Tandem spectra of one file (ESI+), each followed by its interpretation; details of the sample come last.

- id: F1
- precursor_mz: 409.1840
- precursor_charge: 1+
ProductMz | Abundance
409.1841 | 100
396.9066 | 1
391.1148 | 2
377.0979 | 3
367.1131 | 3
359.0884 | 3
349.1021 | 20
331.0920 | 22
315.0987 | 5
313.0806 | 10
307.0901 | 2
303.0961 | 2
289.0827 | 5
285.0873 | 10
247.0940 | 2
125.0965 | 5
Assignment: The ion is C19H30NaO8+. Another ion of the same compound would help confirm this. Eluted at 128 s.

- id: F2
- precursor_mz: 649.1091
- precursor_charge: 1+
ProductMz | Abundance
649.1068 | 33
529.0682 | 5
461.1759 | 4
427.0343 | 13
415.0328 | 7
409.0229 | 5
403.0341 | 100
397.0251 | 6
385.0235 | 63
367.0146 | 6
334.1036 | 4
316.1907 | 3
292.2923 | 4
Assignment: No confident match or formula. Eluted at 132 s.

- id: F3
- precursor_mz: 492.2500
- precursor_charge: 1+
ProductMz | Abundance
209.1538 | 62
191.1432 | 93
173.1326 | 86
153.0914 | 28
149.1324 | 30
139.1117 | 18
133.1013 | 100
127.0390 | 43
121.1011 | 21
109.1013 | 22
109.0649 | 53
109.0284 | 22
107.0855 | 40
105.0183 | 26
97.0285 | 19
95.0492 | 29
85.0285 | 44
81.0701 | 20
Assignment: Low-mass fragments fit 173.1326 C13H17+, 153.0914 C9H13O2+, 149.1324 C11H17+, 139.1117 C9H15O+, 133.1013 C10H13+, 127.0390 C6H7O3+, 121.1011 C9H13+, 109.1013 C8H13+, 109.0649 C7H9O+, 109.0284 C6H5O2+, 107.0855 C8H11+, 105.0183 C3H5O4+, 97.0285 C5H5O2+, 95.0492 C6H7O+, 85.0285 C4H5O2+, 81.0701 C6H9+. Formula candidates: C28H34N3O5+ 0.37. Eluted at 148 s.

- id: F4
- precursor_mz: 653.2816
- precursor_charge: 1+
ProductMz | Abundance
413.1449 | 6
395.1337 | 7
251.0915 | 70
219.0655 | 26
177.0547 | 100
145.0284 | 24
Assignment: Tentative composition C32H45O14+. Eluted at 155 s.
Fragment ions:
- 145.0284 = C9H5O2+
- 177.0547 = C10H9O3+
- 219.0655 = C12H11O4+
- 251.0915 = C13H15O5+
- 395.1337 = C19H23O9+
- 413.1449 = C19H25O10+

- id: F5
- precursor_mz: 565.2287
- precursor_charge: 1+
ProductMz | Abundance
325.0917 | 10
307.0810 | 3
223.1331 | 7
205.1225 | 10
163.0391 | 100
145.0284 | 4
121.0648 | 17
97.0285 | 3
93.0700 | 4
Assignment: Tentative composition C28H37O12+. Eluted at 157 s.
Fragment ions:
- 93.0700 = C7H9+
- 121.0648 = C8H9O+
- 163.0391 = C9H7O3+
- 205.1225 = C13H17O2+
- 223.1331 = C13H19O3+
- 325.0917 = C15H17O8+

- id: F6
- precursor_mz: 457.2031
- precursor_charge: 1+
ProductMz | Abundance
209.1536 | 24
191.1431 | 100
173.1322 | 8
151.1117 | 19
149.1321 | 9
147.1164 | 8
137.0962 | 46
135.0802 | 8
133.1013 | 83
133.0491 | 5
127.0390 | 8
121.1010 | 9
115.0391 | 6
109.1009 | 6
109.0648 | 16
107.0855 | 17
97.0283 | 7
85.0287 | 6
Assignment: Low-mass fragments fit 173.1322 C13H17+, 151.1117 C10H15O+, 149.1321 C11H17+, 147.1164 C11H15+, 137.0962 C9H13O+, 133.1013 C10H13+, 127.0390 C6H7O3+, 121.1010 C9H13+, 115.0391 C5H7O3+, 109.1009 C8H13+, 109.0648 C7H9O+, 107.0855 C8H11+, 97.0283 C5H5O2+, 85.0287 C4H5O2+. Formula candidates: C17H33N2O12+ 0.44; C29H29O5+ 0.08. Eluted at 177 s.

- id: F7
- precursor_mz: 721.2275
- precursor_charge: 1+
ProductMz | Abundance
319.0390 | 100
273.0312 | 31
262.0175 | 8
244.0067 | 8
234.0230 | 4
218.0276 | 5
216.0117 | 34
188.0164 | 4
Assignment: Formula candidates: C27H42N2NaO19+ 0.10. Eluted at 179 s.

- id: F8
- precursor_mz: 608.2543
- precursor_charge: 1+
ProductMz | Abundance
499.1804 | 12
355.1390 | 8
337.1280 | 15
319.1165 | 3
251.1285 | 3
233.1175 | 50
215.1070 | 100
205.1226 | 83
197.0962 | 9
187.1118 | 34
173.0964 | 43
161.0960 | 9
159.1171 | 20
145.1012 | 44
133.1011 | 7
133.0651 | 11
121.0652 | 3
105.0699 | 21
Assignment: Tentative composition C26H42NO15+. Eluted at 185 s.
Fragment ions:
- 105.0699 = C8H9+
- 133.0651 = C9H9O+
- 133.1011 = C10H13+
- 145.1012 = C11H13+
- 159.1171 = C12H15+
- 161.0960 = C11H13O+
- 173.0964 = C12H13O+
- 187.1118 = C13H15O+
- 197.0962 = C14H13O+
- 205.1226 = C13H17O2+
- 215.1070 = C14H15O2+
- 233.1175 = C14H17O3+
- 337.1280 = C17H21O7+
- 355.1390 = C17H23O8+
- 499.1804 = C23H31O12+

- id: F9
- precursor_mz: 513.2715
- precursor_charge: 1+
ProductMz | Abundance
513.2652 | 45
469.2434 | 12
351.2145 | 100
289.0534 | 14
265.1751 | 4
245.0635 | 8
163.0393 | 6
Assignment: Formula candidates: C27H37N4O6+ 0.10. Eluted at 187 s.

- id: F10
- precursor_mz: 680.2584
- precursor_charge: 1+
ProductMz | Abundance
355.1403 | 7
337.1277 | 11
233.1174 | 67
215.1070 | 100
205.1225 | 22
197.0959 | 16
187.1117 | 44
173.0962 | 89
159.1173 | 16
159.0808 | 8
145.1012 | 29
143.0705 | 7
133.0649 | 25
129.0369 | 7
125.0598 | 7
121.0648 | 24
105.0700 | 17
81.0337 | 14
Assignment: Low-mass fragments fit 159.1173 C12H15+, 145.1012 C11H13+, 143.0705 C7H11O3+, 125.0598 C7H9O2+, 121.0648 C8H9O+, 105.0700 C8H9+, 81.0337 C5H5O+. Formula candidates: C32H42NO15+ 0.22. Eluted at 196 s.

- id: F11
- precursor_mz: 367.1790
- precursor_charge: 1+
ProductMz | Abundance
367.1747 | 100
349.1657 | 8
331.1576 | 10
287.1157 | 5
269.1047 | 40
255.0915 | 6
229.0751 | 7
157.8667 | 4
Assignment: Precursor loses 2 H2O to 331.1576. Formula candidates: C16H31O7S+ 0.37. Eluted at 214 s.

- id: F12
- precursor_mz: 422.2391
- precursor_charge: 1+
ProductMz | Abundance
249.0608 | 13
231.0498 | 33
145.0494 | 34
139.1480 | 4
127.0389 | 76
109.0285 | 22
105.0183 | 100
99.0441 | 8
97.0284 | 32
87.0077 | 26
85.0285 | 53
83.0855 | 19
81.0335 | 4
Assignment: Ion C19H36NO9+, likely [M+NH4]+ of C19H32O9; structure open. Eluted at 224 s.
Candidates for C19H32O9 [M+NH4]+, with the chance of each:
- CC(C)=CCCC(C)CCOC1OC(COC(=O)CC(=O)O)C(O)C(O)C1O 0.34
- none of these 0.66
Fragment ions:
- 83.0855 = C6H11+
- 85.0285 = C4H5O2+
- 87.0077 = C3H3O3+
- 97.0284 = C5H5O2+
- 99.0441 = C5H7O2+
- 105.0183 = C3H5O4+
- 109.0285 = C6H5O2+
- 127.0389 = C6H7O3+
- 145.0494 = C6H9O4+
- 231.0498 = C9H11O7+
- 249.0608 = C9H13O8+

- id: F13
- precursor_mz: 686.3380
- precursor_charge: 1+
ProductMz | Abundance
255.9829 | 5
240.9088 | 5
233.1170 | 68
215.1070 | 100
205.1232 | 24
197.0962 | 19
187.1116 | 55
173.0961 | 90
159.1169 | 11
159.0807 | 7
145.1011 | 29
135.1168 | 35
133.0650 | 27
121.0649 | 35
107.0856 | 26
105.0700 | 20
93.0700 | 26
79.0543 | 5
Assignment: Formula candidates: C33H52NO14+ 0.54. If right, neutral C33H48O14, [M+NH4]+. If C33H52NO14+: fragments: 233.1170 C14H17O3+, 215.1070 C14H15O2+, 205.1232 C13H17O2+, 197.0962 C14H13O+, 187.1116 C13H15O+, 173.0961 C12H13O+, 159.1169 C12H15+, 159.0807 C11H11O+, 145.1011 C11H13+, 135.1168 C10H15+, 133.0650 C9H9O+, 121.0649 C8H9O+, 107.0856 C8H11+, 105.0700 C8H9+, 93.0700 C7H9+, 79.0543 C6H7+. Eluted at 225 s.

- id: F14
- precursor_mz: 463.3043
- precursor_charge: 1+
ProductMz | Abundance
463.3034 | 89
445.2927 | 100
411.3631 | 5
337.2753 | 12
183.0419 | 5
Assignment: Tentative composition C25H44NaO6+. Eluted at 315 s.
Fragment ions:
- 337.2753 = C21H37O3+
- 445.2927 = C25H42NaO5+ (loss of H2O)
- 463.3034 = C25H44NaO6+ precursor

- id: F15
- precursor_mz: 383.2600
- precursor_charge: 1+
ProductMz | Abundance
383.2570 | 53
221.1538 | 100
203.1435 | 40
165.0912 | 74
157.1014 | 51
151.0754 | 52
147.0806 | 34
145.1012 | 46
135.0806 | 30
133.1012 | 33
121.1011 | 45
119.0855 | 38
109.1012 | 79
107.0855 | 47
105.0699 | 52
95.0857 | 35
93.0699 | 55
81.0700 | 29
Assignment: Ion C25H35O3+, likely [M+H]+ of C25H34O3; structure open. Eluted at 321 s.
Candidates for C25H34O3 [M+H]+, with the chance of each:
- 5,6-epoxy-3-hydroxy-5,6-dihydro-12'-apo-beta-caroten-12'-al, CC(C=O)=CC=CC=C(C)C=CC=C(C)C=CC12OC1(C)CC(O)CC2(C)C 0.25
- CC(C=O)=CC=CC=C(C)C=CC=C(C)C=C=C1C(C)(C)CC(O)CC1(C)O 0.04
- CC(C=CC=C(C)C=CC1=C(C)C(=O)C(O)CC1(C)C)=CC=CC=C(C)CO (in silico) 0.03
- none of these 0.68
Fragment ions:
- 81.0700 = C6H9+
- 93.0699 = C7H9+
- 95.0857 = C7H11+
- 105.0699 = C8H9+
- 107.0855 = C8H11+
- 109.1012 = C8H13+
- 119.0855 = C9H11+
- 121.1011 = C9H13+
- 133.1012 = C10H13+
- 135.0806 = C9H11O+
- 145.1012 = C11H13+
- 147.0806 = C10H11O+
- 151.0754 = C9H11O2+
- 157.1014 = C12H13+
- 165.0912 = C10H13O2+
- 203.1435 = C14H19O+
- 221.1538 = C14H21O2+
- 383.2570 = C25H35O3+ precursor

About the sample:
Species: Cucumis melo
Acquired on: q-exactive
Study design: Melon seeds were treated with Bacillus subtilis 3610 or left untreated, and the metabolome of the resulting adult plants was sampled by part (leaf, stem, root) for 3D molecular cartography. The design compares bacterized and control plants within each plant part.
This injection: time: 45 days plant; treatment: untreated seeds (control); material: leaf
Data set: Bacterized plants 2 - control and 3610
Keywords: Bacillus, melon
